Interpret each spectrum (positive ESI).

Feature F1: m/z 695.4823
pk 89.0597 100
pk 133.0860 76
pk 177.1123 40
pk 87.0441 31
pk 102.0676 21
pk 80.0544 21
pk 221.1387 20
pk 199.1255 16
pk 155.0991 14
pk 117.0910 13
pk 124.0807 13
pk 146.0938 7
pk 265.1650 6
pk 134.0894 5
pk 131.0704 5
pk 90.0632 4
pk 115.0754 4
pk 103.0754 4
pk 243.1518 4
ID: Small ions: 117.0910 C6H13O2+, 89.0597 C4H9O2+, 87.0441 C4H7O2+. RT 10.6 min.

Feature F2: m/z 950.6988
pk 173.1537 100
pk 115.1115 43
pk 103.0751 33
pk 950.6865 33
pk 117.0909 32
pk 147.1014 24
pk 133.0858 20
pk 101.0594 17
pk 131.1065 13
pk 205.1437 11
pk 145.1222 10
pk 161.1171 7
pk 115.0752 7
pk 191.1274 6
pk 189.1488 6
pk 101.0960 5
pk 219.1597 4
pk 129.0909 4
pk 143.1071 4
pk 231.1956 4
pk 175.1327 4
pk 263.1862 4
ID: Small ions: 173.1537 C10H21O2+, 161.1171 C8H17O3+, 145.1222 C8H17O2+. RT 10.6 min.

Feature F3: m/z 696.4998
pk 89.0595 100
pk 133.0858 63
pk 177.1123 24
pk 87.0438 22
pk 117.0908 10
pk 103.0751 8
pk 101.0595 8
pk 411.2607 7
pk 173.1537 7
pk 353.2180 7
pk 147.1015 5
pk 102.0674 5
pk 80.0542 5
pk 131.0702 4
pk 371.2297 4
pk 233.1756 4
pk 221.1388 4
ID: Small ions: 173.1537 C10H21O2+, 89.0595 C4H9O2+, 87.0438 C4H7O2+. RT 10.6 min.

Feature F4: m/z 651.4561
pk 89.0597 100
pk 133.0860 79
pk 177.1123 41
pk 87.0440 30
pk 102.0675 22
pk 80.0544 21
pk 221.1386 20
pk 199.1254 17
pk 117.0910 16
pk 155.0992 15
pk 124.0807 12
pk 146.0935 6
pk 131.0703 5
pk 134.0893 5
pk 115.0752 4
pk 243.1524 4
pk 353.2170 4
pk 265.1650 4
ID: Small ions: 117.0910 C6H13O2+, 89.0597 C4H9O2+, 87.0440 C4H7O2+. RT 10.6 min.

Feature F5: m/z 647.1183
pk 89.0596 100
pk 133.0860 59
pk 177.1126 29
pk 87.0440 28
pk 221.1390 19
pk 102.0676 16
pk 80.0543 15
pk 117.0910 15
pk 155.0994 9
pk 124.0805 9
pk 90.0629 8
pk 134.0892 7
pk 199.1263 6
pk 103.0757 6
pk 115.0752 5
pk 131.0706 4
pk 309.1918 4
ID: Small ions: 117.0910 C6H13O2+, 89.0596 C4H9O2+, 87.0440 C4H7O2+. RT 10.5 min.

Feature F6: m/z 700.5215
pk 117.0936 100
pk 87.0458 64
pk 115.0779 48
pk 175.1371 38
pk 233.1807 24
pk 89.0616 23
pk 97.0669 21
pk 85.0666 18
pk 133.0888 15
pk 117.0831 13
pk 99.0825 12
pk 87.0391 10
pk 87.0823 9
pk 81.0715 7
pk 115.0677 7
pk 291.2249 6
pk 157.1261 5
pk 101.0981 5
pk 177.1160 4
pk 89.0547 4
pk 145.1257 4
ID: Best ion formula, uncertain: C35H74NO12+. This ion alone may not settle the call. Some main peaks are unassigned, so the spectrum may be mixed. RT 10.5 min.

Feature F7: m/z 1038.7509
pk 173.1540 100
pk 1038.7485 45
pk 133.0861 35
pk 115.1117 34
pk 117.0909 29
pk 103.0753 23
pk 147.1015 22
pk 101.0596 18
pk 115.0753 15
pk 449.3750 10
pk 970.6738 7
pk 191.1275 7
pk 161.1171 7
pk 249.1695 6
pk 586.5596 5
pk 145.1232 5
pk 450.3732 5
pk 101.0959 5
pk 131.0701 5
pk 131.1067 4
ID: Small ions: 173.1540 C10H21O2+, 117.0909 C6H13O2+, 115.1117 C7H15O+. RT 10.5 min.

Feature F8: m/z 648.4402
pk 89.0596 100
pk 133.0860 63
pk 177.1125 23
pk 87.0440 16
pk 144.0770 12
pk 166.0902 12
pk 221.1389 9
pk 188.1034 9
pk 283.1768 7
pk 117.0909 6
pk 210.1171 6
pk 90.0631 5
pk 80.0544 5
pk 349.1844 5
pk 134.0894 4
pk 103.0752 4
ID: Small ions: 144.0770 C5H10N3O2+, 89.0596 C4H9O2+, 87.0440 C4H7O2+. RT 10.4 min.

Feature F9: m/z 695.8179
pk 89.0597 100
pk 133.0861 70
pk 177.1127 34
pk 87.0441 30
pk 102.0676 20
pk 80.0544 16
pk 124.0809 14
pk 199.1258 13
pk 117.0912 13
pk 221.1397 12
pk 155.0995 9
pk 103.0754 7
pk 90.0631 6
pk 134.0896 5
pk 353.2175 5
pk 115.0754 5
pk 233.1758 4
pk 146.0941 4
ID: Small ions: 117.0912 C6H13O2+, 89.0597 C4H9O2+, 87.0441 C4H7O2+. RT 10.6 min.

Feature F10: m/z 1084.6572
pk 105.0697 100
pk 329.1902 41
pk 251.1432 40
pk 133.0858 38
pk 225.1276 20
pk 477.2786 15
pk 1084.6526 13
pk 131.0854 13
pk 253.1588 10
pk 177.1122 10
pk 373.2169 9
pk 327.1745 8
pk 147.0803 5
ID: Small ions: 131.0854 C10H11+, 105.0697 C8H9+. RT 10.7 min.

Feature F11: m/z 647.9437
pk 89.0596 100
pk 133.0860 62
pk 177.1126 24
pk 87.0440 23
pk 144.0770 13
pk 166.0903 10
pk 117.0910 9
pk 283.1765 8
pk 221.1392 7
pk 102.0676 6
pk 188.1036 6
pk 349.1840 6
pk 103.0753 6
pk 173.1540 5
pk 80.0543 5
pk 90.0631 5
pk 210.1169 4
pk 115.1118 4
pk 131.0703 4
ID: Small ions: 144.0770 C5H10N3O2+, 89.0596 C4H9O2+, 87.0440 C4H7O2+. RT 10.5 min.

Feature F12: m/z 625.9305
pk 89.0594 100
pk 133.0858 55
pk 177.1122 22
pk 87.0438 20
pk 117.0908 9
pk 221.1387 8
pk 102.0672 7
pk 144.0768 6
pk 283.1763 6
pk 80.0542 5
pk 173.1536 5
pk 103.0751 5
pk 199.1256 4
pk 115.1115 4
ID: Small ions: 144.0768 C5H10N3O2+, 89.0594 C4H9O2+, 87.0438 C4H7O2+. RT 10.5 min.

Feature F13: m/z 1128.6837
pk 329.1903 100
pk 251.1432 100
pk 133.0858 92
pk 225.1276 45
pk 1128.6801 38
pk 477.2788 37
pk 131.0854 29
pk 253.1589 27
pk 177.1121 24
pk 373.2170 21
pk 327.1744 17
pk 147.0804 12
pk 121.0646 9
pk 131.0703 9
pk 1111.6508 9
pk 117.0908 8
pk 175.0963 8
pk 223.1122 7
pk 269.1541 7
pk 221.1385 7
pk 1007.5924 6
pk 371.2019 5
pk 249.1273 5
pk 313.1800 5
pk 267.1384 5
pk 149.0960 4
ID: Small ions: 131.0854 C10H11+, 131.0703 C6H11O3+. RT 10.6 min.

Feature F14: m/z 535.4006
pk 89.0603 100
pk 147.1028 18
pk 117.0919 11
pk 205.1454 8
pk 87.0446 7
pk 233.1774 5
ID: Small ions: 89.0603 C4H9O2+, 87.0446 C4H7O2+. RT 10.6 min.

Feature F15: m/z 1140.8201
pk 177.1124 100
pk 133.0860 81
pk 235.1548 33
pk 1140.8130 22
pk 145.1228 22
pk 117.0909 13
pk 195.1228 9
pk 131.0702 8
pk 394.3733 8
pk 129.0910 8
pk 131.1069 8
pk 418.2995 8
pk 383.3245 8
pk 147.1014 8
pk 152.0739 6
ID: [M+NH4]+ of C56H114O21; probably Polyethylene glycol cetyl ether, CCCCCCCCCCCCCCCCOCCOCCOCCOCCOCCOCCOCCOCCOCCOCCOCCOCCOCCOCCOCCOCCOCCOCCOCCOCCO or a near isomer. Estimated probability 0.72. RT 10.5 min.
Possible structures for C56H114O21 [M+NH4]+ (probability): Polyethylene glycol cetyl ether, CCCCCCCCCCCCCCCCOCCOCCOCCOCCOCCOCCOCCOCCOCCOCCOCCOCCOCCOCCOCCOCCOCCOCCOCCOCCO: 0.72 | other: 0.28

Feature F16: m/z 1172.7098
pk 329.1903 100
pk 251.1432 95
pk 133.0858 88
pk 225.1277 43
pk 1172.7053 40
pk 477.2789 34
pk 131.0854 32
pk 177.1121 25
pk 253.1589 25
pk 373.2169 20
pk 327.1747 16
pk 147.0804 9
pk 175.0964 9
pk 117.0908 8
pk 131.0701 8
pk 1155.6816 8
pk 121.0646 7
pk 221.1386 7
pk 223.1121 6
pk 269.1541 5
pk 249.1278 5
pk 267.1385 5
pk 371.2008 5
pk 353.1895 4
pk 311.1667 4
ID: Small ions: 131.0854 C10H11+. RT 10.6 min.

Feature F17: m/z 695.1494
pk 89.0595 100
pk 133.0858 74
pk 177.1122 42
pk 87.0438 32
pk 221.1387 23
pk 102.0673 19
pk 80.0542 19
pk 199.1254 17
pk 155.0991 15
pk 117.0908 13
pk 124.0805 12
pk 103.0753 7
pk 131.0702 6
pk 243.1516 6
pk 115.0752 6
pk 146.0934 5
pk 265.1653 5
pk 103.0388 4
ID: Small ions: 103.0753 C5H11O2+, 89.0595 C4H9O2+, 87.0438 C4H7O2+. RT 10.6 min.

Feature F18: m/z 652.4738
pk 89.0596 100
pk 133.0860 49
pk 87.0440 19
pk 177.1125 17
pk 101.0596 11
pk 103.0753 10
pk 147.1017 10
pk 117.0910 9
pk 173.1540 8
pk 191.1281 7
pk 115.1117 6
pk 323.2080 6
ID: Small ions: 101.0596 C5H9O2+, 89.0596 C4H9O2+, 87.0440 C4H7O2+. RT 10.6 min.

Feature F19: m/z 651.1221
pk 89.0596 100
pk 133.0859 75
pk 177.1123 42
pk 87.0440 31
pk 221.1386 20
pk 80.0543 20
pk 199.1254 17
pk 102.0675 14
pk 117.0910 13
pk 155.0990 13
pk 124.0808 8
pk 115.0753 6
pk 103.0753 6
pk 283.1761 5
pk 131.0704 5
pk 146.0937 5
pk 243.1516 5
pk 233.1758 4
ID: Small ions: 117.0910 C6H13O2+, 89.0596 C4H9O2+, 87.0440 C4H7O2+. RT 10.6 min.

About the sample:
Sample origin: Escherichia coli
Mass spectrometer: Orbitrap ID-X
Method: Orbitrap ID-X LC-MS/MS
Extract: XAD resin
Project: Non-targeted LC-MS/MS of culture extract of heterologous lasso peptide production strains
